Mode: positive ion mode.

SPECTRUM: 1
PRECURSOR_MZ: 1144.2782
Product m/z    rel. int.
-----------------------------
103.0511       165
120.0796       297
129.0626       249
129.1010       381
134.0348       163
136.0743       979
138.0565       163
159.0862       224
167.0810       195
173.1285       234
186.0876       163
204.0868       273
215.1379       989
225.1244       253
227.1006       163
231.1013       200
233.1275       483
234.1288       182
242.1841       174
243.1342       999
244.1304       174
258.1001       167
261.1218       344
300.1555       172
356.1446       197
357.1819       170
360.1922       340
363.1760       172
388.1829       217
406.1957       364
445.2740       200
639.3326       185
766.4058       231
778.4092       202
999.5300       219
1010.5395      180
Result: No formula scored well. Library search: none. It comes off at 6.1 min.

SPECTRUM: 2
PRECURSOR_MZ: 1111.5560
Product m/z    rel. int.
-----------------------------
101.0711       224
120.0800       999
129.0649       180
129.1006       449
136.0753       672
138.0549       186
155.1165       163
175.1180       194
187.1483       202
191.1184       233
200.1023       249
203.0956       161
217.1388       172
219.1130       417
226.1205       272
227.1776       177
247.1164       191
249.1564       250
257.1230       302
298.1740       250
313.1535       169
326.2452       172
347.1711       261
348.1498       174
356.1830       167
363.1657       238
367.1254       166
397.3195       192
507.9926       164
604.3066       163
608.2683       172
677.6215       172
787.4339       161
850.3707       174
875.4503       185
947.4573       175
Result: By mass alone: 138.0549 C7H8NO2+, 136.0753 C8H10NO+, 129.0649 C5H9N2O2+, 101.0711 C4H9N2O+. Often a marker: 136.0753 (tyrosine immonium); isomers are possible. No formula scored well. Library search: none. It comes off at 6.1 min.

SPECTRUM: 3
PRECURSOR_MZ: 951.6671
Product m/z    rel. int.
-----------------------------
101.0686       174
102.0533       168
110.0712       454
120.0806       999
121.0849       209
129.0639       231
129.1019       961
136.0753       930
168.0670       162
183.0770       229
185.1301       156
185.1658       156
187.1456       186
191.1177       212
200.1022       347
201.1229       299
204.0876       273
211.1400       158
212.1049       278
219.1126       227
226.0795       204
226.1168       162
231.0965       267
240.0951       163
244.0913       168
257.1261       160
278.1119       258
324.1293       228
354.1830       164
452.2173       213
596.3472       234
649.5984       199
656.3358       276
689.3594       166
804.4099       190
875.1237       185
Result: By mass alone: 136.0753 C8H10NO+. Often a marker: 136.0753 (tyrosine immonium); isomers are possible. No formula scored well. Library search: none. It comes off at 6.1 min.

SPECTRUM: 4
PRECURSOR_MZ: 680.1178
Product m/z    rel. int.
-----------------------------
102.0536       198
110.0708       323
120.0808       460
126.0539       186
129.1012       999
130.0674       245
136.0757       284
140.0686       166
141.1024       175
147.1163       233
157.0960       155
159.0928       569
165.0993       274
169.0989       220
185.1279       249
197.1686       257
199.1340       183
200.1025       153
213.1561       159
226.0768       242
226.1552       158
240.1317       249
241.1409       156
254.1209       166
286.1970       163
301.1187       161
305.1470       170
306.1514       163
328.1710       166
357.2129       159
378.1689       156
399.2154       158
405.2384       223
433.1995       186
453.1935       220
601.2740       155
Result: By mass alone: 147.1163 C11H15+, 141.1024 C7H13N2O+, 136.0757 C8H10NO+, 102.0536 C4H8NO2+. Often a marker: 136.0757 (tyrosine immonium); isomers are possible. No formula scored well. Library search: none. It comes off at 6.2 min.

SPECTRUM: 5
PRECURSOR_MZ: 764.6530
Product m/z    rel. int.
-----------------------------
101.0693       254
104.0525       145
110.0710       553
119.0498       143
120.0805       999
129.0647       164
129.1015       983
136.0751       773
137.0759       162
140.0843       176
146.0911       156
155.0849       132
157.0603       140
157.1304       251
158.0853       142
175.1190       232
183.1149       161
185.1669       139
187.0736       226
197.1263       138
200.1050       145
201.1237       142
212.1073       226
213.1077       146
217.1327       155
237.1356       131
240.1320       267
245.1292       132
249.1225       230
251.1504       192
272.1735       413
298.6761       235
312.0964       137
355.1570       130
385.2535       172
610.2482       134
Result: By mass alone: 157.0603 C6H9N2O3+, 155.0849 C12H11+, 146.0911 C5H12N3O2+, 136.0751 C8H10NO+, 129.0647 C5H9N2O2+. Often a marker: 136.0751 (tyrosine immonium); isomers are possible. No formula scored well. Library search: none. It comes off at 6.2 min.

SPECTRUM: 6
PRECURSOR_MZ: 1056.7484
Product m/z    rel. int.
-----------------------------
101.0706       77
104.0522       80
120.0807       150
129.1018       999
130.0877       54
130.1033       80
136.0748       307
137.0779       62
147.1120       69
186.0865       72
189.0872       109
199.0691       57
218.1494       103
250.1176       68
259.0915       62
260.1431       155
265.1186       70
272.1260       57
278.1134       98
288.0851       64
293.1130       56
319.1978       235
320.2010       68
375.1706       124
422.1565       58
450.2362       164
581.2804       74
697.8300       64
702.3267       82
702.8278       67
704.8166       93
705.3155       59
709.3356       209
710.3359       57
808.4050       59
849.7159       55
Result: By mass alone: 147.1120 C6H15N2O2+, 101.0706 C4H9N2O+. No formula scored well. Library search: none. It comes off at 6.2 min.

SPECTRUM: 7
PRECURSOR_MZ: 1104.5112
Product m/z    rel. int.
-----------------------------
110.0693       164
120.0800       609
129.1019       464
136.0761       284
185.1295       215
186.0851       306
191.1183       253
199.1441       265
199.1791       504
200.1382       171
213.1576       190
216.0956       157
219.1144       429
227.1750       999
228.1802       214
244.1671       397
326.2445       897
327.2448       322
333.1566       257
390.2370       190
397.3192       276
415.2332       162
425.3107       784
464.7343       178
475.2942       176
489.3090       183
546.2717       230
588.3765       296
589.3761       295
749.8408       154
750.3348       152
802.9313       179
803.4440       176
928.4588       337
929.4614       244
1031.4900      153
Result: No formula scored well. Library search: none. It comes off at 6.2 min.

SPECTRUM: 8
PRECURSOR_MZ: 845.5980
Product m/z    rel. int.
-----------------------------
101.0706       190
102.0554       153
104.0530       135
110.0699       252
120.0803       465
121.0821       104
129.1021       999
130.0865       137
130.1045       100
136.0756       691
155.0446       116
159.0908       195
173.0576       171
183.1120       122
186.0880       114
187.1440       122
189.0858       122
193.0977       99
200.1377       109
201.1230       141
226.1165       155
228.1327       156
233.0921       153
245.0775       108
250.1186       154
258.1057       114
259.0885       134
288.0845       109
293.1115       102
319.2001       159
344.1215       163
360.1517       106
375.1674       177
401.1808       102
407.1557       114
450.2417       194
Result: By mass alone: 159.0908 C10H11N2+, 155.0446 C6H7N2O3+, 136.0756 C8H10NO+, 130.0865 C6H12NO2+, 110.0699 C5H8N3+, 101.0706 C4H9N2O+. Often a marker: 159.0908 (tryptophan immonium), 136.0756 (tyrosine immonium), 110.0699 (histidine immonium); isomers are possible. No formula scored well. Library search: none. It comes off at 6.2 min.

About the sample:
Source: Homo sapiens
Acquired on: maXis
Study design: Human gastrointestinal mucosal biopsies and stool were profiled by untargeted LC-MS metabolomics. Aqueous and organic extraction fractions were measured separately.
Material: gastrointestinal mucosal biopsy or stool
Method: aqueous extract, maXis
Project: Human dataset
